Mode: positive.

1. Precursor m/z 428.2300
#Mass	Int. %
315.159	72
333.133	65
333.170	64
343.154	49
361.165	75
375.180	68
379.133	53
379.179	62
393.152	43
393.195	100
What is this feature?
C21H34NO8+; most likely C21H30O8 as [M+NH4]+. No structure assigned. Eluted at 7.2 min.

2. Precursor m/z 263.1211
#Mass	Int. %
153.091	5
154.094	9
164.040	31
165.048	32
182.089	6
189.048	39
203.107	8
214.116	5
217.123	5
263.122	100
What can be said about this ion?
Tentative formulas, best first: C14H19N2OS+ 0.21. Eluted at 7.2 min.

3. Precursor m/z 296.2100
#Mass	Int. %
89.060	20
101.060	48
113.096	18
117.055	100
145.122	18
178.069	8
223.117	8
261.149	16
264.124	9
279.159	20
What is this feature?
Low-mass fragments fit 145.122 C8H17O2+, 89.060 C4H9O2+. Commonly read as 89.060 (polyethylene glycol unit), though other structures fit. Eluted at 7.2 min.

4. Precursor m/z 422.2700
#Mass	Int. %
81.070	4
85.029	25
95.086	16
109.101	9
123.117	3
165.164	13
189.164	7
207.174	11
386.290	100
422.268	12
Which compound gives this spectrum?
Low-mass fragments fit 165.164 C12H21+, 95.086 C7H11+, 85.029 C4H5O2+. Eluted at 7.2 min.

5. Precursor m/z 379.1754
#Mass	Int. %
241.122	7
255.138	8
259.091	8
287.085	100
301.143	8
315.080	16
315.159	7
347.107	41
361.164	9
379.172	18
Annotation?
C20H27O7+; most likely C20H26O7 as [M+H]+. No structure assigned. Much of the strong signal is not assigned to this ion. Eluted at 7.1 min.

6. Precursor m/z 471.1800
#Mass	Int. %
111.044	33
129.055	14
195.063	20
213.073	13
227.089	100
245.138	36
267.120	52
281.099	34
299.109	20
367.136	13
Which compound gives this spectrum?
Low-mass fragments fit 129.055 C6H9O3+, 111.044 C6H7O2+. Eluted at 7.2 min.

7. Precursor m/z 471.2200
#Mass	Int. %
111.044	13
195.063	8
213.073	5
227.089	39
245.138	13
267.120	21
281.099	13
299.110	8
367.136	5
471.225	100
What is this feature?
Low-mass fragments fit 111.044 C6H7O2+. Tentative formulas, best first: C21H36NaO10+ 0.34; C27H35O5S+ 0.33. Eluted at 7.2 min.

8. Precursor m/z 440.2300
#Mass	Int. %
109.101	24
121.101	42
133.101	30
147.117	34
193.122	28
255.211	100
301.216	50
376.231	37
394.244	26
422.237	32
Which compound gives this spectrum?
Ion formula probably C22H34NO8+. This scan alone may not settle the call. Eluted at 7.1 min.

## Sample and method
Source given for the study: environmental samples
MS platform: Q Exactive
Sample metadata: extract: solid-phase extraction (PPL); material: reef seawater dissolved organic matter (PPL extract); setting: coral reef, Moorea
Data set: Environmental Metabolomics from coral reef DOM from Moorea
